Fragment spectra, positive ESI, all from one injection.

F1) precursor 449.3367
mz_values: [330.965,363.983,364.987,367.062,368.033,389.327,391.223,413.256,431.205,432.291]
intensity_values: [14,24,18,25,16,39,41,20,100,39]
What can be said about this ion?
Ion formula probably C26H45N2O4+. This scan alone may not settle the call. Much of the strong signal is not assigned to this ion. Retention time: 1660 s.

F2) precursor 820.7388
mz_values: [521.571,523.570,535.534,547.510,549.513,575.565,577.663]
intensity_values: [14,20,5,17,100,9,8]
ion: [null,null,null,null,null,null,"C41H85+"]
Identity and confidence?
Ion formula C51H98NO6+; adduct and structure open. Likely class: Glycerolipids. This scan alone may not settle the call. Estimated probability 0.93. Retention time: 1651 s.

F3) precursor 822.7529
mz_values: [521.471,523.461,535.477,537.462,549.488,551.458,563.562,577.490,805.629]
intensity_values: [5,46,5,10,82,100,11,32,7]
ion: [null,null,null,null,"C35H65O4+",null,null,null,null]
Annotation?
Ion formula C51H100NO6+; adduct and structure open. Likely class: Glycerolipids. Estimated probability 1.00. Retention time: 1663 s.

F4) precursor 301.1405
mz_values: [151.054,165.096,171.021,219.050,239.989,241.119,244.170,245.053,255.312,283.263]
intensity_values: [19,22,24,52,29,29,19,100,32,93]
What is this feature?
Ion formula probably C16H22NaO4+. This scan alone may not settle the call. Retention time: 1688 s.

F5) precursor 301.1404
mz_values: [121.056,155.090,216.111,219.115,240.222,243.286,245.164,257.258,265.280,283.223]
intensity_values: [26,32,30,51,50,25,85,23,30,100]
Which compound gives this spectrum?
Ion formula probably C16H22NaO4+. This scan alone may not settle the call. Retention time: 1698 s.

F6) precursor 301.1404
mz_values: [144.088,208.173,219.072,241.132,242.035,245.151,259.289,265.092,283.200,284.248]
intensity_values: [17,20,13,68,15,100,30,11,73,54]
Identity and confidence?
Ion formula C16H22NaO4+; adduct and structure open. Another ion of the same compound would help confirm this. Retention time: 1638 s.

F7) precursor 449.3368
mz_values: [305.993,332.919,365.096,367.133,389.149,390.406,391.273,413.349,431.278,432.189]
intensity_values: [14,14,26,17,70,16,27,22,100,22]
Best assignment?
Ion formula probably C26H45N2O4+. This scan alone may not settle the call. Much of the strong signal is not assigned to this ion. Retention time: 1609 s.

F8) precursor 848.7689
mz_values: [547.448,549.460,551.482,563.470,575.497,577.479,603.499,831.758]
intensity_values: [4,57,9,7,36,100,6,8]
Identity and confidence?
Ion formula probably C53H102NO6+. This scan alone may not settle the call. Retention time: 1669 s.

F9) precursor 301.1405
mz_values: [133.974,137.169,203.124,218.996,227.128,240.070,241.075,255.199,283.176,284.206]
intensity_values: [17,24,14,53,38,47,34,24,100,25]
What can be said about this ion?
Ion formula probably C16H22NaO4+. This scan alone may not settle the call. Retention time: 1740 s.

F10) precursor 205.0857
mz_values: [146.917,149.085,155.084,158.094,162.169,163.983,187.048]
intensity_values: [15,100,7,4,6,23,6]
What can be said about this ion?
Ion formula C12H13O3+; adduct and structure open. This scan alone may not settle the call. Much of the strong signal is not assigned to this ion. Retention time: 1734 s.

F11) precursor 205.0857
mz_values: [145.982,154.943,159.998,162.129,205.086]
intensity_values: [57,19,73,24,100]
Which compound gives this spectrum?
Ion formula probably C12H13O3+. Retention time: 1743 s.

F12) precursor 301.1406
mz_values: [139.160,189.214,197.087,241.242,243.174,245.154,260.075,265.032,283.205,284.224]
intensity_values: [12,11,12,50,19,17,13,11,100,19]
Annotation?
Ion formula C16H22NaO4+; adduct and structure open. Another ion of the same compound would help confirm this. Retention time: 1648 s.

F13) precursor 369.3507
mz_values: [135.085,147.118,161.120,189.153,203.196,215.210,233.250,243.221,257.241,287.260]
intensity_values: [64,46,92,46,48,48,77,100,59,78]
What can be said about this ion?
Ion formula C27H45+; adduct and structure open. This scan alone may not settle the call. Much of the strong signal is not assigned to this ion. Retention time: 1714 s.

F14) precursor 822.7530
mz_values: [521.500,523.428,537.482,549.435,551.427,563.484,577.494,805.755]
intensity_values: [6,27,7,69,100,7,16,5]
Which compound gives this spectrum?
Ion formula probably C51H100NO6+. Much of the strong signal is not assigned to this ion. Retention time: 1673 s.

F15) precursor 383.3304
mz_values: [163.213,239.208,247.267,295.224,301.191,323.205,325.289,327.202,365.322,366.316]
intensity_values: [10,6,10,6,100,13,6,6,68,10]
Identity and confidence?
Ion formula probably C27H43O+. Retention time: 1745 s.

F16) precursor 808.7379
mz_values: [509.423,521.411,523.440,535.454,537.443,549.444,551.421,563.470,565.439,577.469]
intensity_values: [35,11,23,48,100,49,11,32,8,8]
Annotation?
Ion formula probably C50H98NO6+. Retention time: 1646 s.

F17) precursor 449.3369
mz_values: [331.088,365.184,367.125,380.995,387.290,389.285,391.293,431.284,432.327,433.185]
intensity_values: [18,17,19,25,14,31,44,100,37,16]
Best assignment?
Ion formula probably C26H45N2O4+. Much of the strong signal is not assigned to this ion. Retention time: 1649 s.

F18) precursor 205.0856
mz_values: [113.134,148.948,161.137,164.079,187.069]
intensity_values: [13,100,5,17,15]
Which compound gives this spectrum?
Ion formula C12H13O3+; adduct and structure open. This scan alone may not settle the call. Much of the strong signal is not assigned to this ion. Retention time: 1672 s.

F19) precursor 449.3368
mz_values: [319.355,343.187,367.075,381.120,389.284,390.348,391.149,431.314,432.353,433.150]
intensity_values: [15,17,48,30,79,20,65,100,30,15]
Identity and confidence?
Ion formula probably C26H45N2O4+. This scan alone may not settle the call. Much of the strong signal is not assigned to this ion. Retention time: 1699 s.

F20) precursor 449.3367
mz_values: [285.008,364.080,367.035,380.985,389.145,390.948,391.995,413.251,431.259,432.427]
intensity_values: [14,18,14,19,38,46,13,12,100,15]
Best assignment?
Ion formula probably C26H45N2O4+. This scan alone may not settle the call. Much of the strong signal is not assigned to this ion. Retention time: 1689 s.

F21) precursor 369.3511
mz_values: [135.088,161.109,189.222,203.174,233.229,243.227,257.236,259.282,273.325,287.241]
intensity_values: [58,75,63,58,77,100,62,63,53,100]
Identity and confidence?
Ion formula C27H45+; adduct and structure open. This scan alone may not settle the call. Much of the strong signal is not assigned to this ion. Retention time: 1738 s.

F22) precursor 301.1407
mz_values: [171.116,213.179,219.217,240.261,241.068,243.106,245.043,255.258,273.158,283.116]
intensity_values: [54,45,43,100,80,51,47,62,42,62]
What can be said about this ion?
Ion formula probably C16H22NaO4+. This scan alone may not settle the call. Retention time: 1750 s.

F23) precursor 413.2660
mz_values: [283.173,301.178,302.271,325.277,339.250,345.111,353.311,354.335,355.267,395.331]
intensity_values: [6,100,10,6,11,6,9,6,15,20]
ion: [null,"C17H26NaO3+",null,null,null,null,null,null,null,null]
Identity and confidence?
Ion formula probably C24H38NaO4+. Estimated probability 0.52. Retention time: 1731 s.

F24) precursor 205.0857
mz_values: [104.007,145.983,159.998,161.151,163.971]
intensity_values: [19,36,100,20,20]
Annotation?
Ion formula probably C12H13O3+. Retention time: 1732 s.

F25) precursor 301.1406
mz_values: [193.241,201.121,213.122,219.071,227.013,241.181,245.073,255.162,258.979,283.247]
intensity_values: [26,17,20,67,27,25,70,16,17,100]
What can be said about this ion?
Ion formula probably C16H22NaO4+. Retention time: 1719 s.

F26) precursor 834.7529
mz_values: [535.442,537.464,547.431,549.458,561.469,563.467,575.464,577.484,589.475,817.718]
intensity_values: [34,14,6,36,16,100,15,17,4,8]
ion: [null,null,null,null,null,"C35H63O5+",null,"C36H65O5+",null,null]
What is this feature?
Ion formula probably C52H100NO6+. Retention time: 1655 s.

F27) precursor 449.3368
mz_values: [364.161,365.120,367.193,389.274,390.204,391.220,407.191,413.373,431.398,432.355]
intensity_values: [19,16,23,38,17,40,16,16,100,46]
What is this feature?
Ion formula probably C26H45N2O4+. This scan alone may not settle the call. Much of the strong signal is not assigned to this ion. Retention time: 1629 s.

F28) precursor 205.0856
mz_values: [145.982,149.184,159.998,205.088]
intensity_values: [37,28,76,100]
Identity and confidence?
Ion formula probably C12H13O3+. Retention time: 1693 s.

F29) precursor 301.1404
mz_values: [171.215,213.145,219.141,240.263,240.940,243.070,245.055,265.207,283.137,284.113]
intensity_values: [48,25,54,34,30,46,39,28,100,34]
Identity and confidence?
Ion formula probably C16H22NaO4+. This scan alone may not settle the call. Retention time: 1708 s.

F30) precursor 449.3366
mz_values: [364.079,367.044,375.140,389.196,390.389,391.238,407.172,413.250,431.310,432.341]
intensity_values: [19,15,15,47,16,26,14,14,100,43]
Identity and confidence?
Ion formula probably C26H45N2O4+. This scan alone may not settle the call. Much of the strong signal is not assigned to this ion. Retention time: 1679 s.

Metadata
MS platform: LTQ Velos ETD
Run type: blank
Method: LC-MS/MS lipidomics, positive mode
Data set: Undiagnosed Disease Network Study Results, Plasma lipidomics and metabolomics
